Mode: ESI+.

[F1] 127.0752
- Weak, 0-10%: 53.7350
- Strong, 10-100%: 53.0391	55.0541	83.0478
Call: Composition C7H11O2+; not identified further. tR 0.8 min.
Structure candidates, most likely first: ethenyl 3-methylbut-2-enoate, C=COC(=O)C=C(C)C as [M+H]+: 0.13; ethenyl 2-methylbut-2-enoate, C=COC(=O)C(C)=CC as [M+H]+: 0.05; 1-hydroxyethyl 2-methylbut-2-enoate, CC=C(C)C(=O)OC(C)O as [M+H-H2O]+: 0.04; 2-hydroxyethyl 2-methylbut-2-enoate, CC=C(C)C(=O)OCCO as [M+H-H2O]+: 0.03; something else: 0.75

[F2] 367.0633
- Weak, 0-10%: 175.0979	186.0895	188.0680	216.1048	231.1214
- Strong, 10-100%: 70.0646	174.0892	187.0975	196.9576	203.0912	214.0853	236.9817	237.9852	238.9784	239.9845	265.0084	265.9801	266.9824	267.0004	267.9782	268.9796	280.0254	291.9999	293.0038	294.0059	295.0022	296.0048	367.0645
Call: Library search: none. Candidate ion formulas, none certain: C13H17N2NaO7P+ (96% of fragment height). Small ions: 70.0646 C4H8N+. tR 1.0 min.

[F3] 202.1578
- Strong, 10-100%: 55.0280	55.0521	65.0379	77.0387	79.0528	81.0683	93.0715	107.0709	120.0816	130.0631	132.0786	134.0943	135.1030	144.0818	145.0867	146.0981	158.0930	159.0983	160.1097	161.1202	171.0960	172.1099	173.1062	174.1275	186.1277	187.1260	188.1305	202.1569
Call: Best ion formula, uncertain: C14H20N+. Much of the strong signal is not assigned to this ion. tR 1.3 min.

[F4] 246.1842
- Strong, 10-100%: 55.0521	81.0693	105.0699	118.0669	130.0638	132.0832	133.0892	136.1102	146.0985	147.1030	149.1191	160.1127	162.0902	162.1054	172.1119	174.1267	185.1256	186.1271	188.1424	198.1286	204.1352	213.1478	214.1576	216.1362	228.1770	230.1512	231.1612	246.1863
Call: Main product ions: 216.1362 C14H18NO+, 214.1576 C15H20N+, 186.1271 C13H16N+. Composition C16H24NO+; not identified further. tR 1.1 min.

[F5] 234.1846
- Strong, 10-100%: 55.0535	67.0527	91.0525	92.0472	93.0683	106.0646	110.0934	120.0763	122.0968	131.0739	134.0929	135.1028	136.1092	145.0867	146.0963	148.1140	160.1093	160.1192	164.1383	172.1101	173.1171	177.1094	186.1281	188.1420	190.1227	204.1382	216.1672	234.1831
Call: Assigned ions: 204.1382 C13H18NO+, 190.1227 C12H16NO+, 122.0968 C8H12N+, 106.0646 C7H8N+, 93.0683 C7H9+, 55.0535 C4H7+. Likely formula C15H23NO ([M+H]+, ion C15H24NO+). Much of the strong signal is not assigned to this ion. tR 1.1 min.

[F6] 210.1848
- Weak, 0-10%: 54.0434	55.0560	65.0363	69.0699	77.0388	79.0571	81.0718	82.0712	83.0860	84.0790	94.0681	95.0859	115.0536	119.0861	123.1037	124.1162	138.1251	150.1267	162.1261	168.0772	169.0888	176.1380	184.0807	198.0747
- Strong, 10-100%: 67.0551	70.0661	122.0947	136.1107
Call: Peaks explained: 136.1107 C9H14N+, 95.0859 C7H11+, 70.0661 C4H8N+, 67.0551 C5H7+. Likely formula C13H23NO ([M+H]+, ion C13H24NO+). tR 1.0 min.

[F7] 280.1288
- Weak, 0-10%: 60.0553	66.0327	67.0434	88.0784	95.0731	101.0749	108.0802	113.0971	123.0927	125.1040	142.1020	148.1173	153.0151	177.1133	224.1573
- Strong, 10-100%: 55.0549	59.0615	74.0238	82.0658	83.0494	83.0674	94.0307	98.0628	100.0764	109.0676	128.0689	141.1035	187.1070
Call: Fragments: 141.1035 C7H13N2O+, 82.0658 C5H8N+. [M+H]+ of C13H17N3O4; best candidate, uncertain: Manzacidin D, CN1C=NC(C(=O)O)CC1(C)COC(=O)c1ccc[nH]1. tR 0.8 min.
Structure candidates for C13H17N3O4 [M+H]+, most likely first: Manzacidin D, CN1C=NC(C(=O)O)CC1(C)COC(=O)c1ccc[nH]1: 0.56; something else: 0.44

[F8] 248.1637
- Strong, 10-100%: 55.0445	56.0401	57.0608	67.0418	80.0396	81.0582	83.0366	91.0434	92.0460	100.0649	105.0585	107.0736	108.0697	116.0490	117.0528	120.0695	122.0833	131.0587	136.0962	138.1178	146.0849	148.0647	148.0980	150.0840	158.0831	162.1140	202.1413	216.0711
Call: Best ion formula, uncertain: C15H22NO2+. Much of the strong signal is not assigned to this ion. tR 0.9 min.

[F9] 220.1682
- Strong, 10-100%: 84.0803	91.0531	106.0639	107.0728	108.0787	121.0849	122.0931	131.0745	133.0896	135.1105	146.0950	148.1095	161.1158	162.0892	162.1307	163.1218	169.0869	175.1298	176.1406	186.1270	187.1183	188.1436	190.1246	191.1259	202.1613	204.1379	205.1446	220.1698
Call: Assigned ions: 204.1379 C13H18NO+, 188.1436 C13H18N+, 186.1270 C13H16N+, 146.0950 C10H12N+, 91.0531 C7H7+, 84.0803 C5H10N+. Best ion formula, uncertain: C14H22NO+. Much of the strong signal is not assigned to this ion. tR 0.8 min.

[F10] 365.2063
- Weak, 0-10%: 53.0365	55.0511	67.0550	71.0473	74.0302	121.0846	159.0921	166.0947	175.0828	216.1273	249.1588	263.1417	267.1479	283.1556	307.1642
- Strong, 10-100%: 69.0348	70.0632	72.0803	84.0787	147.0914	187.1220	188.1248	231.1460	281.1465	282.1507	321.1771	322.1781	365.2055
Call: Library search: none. No confident formula. Small ions: 72.0803 C4H10N+, 69.0348 C4H5O+, 67.0550 C5H7+. tR 1.3 min.

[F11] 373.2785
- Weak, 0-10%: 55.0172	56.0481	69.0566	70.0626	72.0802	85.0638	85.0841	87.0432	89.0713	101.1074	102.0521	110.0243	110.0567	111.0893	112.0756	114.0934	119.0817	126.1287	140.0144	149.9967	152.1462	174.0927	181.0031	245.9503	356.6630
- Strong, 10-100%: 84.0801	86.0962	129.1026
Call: Fragment formulas: 129.1026 C6H13N2O+, 86.0962 C5H12N+, 84.0801 C5H10N+. Tentatively Leu-Lys-Leu, CC(C)CC(N)C(=O)NC(CCCCN)C(=O)NC(CC(C)C)C(=O)O or a related isomer (C18H36N4O4, [M+H]+). Likely class: Polypeptides. tR 0.8 min.

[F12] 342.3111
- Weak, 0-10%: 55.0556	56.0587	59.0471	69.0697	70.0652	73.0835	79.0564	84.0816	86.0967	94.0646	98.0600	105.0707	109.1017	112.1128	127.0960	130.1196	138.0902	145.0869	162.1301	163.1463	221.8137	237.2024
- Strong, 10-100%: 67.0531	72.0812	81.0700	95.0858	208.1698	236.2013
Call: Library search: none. Candidate ion formulas, none certain: C19H40N3O2+ (68% of fragment height). Small ions: 112.1128 C7H14N+, 95.0858 C7H11+, 84.0816 C5H10N+, 81.0700 C6H9+, 72.0812 C4H10N+, 70.0652 C4H8N+, 55.0556 C4H7+. tR 1.2 min.

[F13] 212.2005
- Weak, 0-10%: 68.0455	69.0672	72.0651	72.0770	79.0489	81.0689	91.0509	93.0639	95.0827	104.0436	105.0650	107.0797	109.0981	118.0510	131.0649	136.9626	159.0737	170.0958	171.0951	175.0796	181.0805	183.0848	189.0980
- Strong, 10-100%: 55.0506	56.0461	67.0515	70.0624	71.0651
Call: Best ion formula, uncertain: C13H26NO+. Much of the strong signal is not assigned to this ion. tR 0.9 min.

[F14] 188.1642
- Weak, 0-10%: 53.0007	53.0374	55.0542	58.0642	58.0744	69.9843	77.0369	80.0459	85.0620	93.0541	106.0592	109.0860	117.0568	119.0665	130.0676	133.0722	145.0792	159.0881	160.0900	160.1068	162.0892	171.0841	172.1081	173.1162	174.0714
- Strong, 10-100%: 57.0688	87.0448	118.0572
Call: Fragments: 87.0448 C4H7O2+, 57.0688 C4H9+, 55.0542 C4H7+, 53.0374 C4H5+. Best ion formula, uncertain: C10H22NO2+. tR 0.9 min.

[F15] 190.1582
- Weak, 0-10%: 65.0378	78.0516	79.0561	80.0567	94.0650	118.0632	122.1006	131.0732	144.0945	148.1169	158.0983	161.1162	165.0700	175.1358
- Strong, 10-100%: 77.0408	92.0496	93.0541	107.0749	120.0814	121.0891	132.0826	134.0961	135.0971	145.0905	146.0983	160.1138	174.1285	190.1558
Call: Likely formula C13H19N ([M+H]+, ion C13H20N+). A better scan would help confirm this. tR 1.1 min.

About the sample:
Study organism: Marine sponges, algae and tunicates
Study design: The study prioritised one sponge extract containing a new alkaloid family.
Method: UPLC-QTOF MS/MS, Agilent 6545
Extract: n-BuOH partition of EtOH extract
Material: marine sponge n-BuOH extract
Study: Marine Specimens Lab
